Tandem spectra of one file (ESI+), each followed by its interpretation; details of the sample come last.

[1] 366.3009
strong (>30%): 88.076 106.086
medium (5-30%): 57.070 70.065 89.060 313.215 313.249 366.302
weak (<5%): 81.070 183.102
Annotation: A weak lead: FA 18:3 amide of diethanolamine, C22H39NO3, [M+H]+. Retention time: 4.6 min.
Peak assignments: 366.302 C22H40NO3+ (precursor); 183.102 C10H15O3+; 106.086 C4H12NO2+; 88.076 C4H10NO+; 81.070 C6H9+; 70.065 C4H8N+; 57.070 C4H9+

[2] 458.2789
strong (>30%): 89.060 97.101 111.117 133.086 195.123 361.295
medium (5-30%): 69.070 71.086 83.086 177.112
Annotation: By mass alone: 133.086 C6H13O3+, 111.117 C8H15+, 97.101 C7H13+, 89.060 C4H9O2+, 83.086 C6H11+, 71.086 C5H11+, 69.070 C5H9+. No formula scored well. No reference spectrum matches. Retention time: 4.6 min.

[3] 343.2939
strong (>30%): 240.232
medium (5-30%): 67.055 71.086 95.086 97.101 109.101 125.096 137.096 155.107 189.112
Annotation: By mass alone: 155.107 C9H15O2+, 137.096 C9H13O+, 125.096 C8H13O+, 109.101 C8H13+, 97.101 C7H13+, 95.086 C7H11+, 71.086 C5H11+. No formula scored well. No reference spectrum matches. Retention time: 4.8 min.

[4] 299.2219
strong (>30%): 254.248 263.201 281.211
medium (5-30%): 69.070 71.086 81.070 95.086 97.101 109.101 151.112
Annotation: Ion C17H31O4+, likely [M+H]+ of C17H30O4; structure open. Retention time: 4.8 min.
Peak assignments: 281.211 C17H29O3+ (H2O lost); 263.201 C17H27O2+ (2 H2O lost); 151.112 C10H15O+; 109.101 C8H13+; 97.101 C7H13+; 95.086 C7H11+; 81.070 C6H9+; 71.086 C5H11+; 69.070 C5H9+

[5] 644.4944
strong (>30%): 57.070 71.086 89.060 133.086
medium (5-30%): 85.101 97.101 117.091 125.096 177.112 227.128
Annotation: [M+NH4]+ of C32H66O11; a weak lead is CCCCCCCCCCCCOCCOCCOCCOCCOCCOCCOCCOCCOCCOCCO or something close to it. Class: Organooxygen compounds. Retention time: 4.9 min.
Peak assignments: 227.128 C12H19O4+; 177.112 C8H17O4+; 133.086 C6H13O3+; 125.096 C8H13O+; 117.091 C6H13O2+; 97.101 C7H13+; 89.060 C4H9O2+; 85.101 C6H13+; 71.086 C5H11+; 57.070 C4H9+
Chance of each structure for C32H66O11 [M+NH4]+: 0.51 CCCCCCCCCCCCOCCOCCOCCOCCOCCOCCOCCOCCOCCOCCO; 0.49 other

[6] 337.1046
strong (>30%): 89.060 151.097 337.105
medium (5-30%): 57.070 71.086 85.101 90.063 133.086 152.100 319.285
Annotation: Best ion formula, uncertain: C18H18NaO5+. This spectrum alone may not be enough to confirm it. Retention time: 5.0 min.
Peak assignments: 337.105 C18H18NaO5+ (precursor); 85.101 C6H13+; 71.086 C5H11+; 57.070 C4H9+

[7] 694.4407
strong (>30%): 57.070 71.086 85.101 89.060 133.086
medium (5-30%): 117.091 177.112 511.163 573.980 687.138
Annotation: [M+NH4]+ of C31H64O13S; a weak lead is CCCCCCCCCCCCCOCCOCCOCCOCCOCCOCCOCCOCCOCCOS(=O)(=O)O or something close to it. Class: Organic sulfuric acids and derivatives. Retention time: 5.1 min.
Peak assignments: 177.112 C8H17O4+; 133.086 C6H13O3+; 117.091 C6H13O2+; 89.060 C4H9O2+; 85.101 C6H13+; 71.086 C5H11+; 57.070 C4H9+
Chance of each structure for C31H64O13S [M+NH4]+: 0.32 CCCCCCCCCCCCCOCCOCCOCCOCCOCCOCCOCCOCCOCCOS(=O)(=O)O; 0.68 other

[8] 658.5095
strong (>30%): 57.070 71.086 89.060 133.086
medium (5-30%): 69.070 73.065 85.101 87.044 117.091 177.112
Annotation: [M+NH4]+ of C33H68O11; a weak lead is C13-Alcohol-10-ethoxylate, CCCCCCCCCCCCCOCCOCCOCCOCCOCCOCCOCCOCCOCCOCCO or something close to it. Retention time: 5.1 min.
Peak assignments: 177.112 C8H17O4+; 133.086 C6H13O3+; 117.091 C6H13O2+; 89.060 C4H9O2+; 87.044 C4H7O2+; 85.101 C6H13+; 73.065 C4H9O+; 71.086 C5H11+; 69.070 C5H9+; 57.070 C4H9+
Chance of each structure for C33H68O11 [M+NH4]+: 0.38 C13-Alcohol-10-ethoxylate, CCCCCCCCCCCCCOCCOCCOCCOCCOCCOCCOCCOCCOCCOCCO; 0.04 CC(C)CCCCCCCCCCOCCOCCOCCOCCOCCOCCOCCOCCOCCOCCO; 0.58 other

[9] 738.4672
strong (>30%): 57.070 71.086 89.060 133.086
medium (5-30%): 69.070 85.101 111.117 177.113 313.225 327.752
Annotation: By mass alone: 133.086 C6H13O3+, 111.117 C8H15+, 89.060 C4H9O2+, 85.101 C6H13+, 71.086 C5H11+, 69.070 C5H9+, 57.070 C4H9+. Ranked ion formulas (unconfirmed): C40H65N3NaO8+ 0.17. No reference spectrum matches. Retention time: 5.2 min.

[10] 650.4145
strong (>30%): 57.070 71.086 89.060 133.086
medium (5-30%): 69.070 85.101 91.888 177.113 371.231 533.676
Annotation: Ion C29H64NO12S+, likely [M+NH4]+ of C29H60O12S; structure open. Retention time: 5.3 min.
Peak assignments: 177.113 C8H17O4+; 133.086 C6H13O3+; 89.060 C4H9O2+; 85.101 C6H13+; 71.086 C5H11+; 69.070 C5H9+; 57.070 C4H9+
Chance of each structure for C29H60O12S [M+NH4]+: 0.48 CCCCCCCCCCCCCOCCOCCOCCOCCOCCOCCOCCOCCOS(=O)(=O)O; 0.52 other

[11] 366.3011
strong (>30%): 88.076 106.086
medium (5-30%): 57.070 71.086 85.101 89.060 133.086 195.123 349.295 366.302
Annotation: A weak lead: FA 18:3 amide of diethanolamine, C22H39NO3, [M+H]+. Retention time: 5.4 min.
Peak assignments: 366.302 C22H40NO3+ (precursor); 106.086 C4H12NO2+; 88.076 C4H10NO+; 85.101 C6H13+; 71.086 C5H11+; 57.070 C4H9+

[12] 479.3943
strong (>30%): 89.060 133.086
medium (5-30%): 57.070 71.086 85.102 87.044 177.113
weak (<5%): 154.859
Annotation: [M+H]+ of C26H54O7; a weak lead is 3,6,9,12,15,18-Hexaoxadotriacontan-1-ol, CCCCCCCCCCCCCCOCCOCCOCCOCCOCCOCCO or something close to it. Class: Organooxygen compounds. Retention time: 5.9 min.
Peak assignments: 87.044 C4H7O2+; 85.102 C6H13+; 71.086 C5H11+; 57.070 C4H9+
Chance of each structure for C26H54O7 [M+H]+: 0.67 3,6,9,12,15,18-Hexaoxadotriacontan-1-ol, CCCCCCCCCCCCCCOCCOCCOCCOCCOCCOCCO; 0.33 other

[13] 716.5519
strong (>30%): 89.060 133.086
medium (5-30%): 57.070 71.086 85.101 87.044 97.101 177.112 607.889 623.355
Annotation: [M+NH4]+ of C36H74O12; a weak lead is CCCCCCCCCCCCCCOCCOCCOCCOCCOCCOCCOCCOCCOCCOCCOCCO or something close to it. Retention time: 6.0 min.
Peak assignments: 177.112 C8H17O4+; 133.086 C6H13O3+; 97.101 C7H13+; 89.060 C4H9O2+; 87.044 C4H7O2+; 85.101 C6H13+; 71.086 C5H11+; 57.070 C4H9+
Chance of each structure for C36H74O12 [M+NH4]+: 0.57 CCCCCCCCCCCCCCOCCOCCOCCOCCOCCOCCOCCOCCOCCOCCOCCO; 0.43 other

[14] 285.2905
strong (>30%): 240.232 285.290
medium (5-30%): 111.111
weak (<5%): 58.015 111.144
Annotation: [M+H]+ of C17H36N2O; a weak lead is N-[3-(Dimethylamino)propyl]dodecanamide, CCCCCCCCCCCC(=O)NCCCN(C)C or something close to it. Retention time: 10.2 min.
Peak assignments: 285.290 C17H37N2O+ (precursor); 240.232 C15H30NO+ (C2H7N lost)
Chance of each structure for C17H36N2O [M+H]+: 0.47 N-[3-(Dimethylamino)propyl]dodecanamide, CCCCCCCCCCCC(=O)NCCCN(C)C; 0.11 N-[2-(dimethylamino)ethyl]tridecanamide, CCCCCCCCCCCCC(=O)NCCN(C)C; 0.42 other

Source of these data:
Organism: Homo sapiens
Acquired on: Q Exactive
Study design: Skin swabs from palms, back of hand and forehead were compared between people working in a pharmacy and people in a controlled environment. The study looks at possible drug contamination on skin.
Material: skin swab
Study: Pharm vs Control Skin study
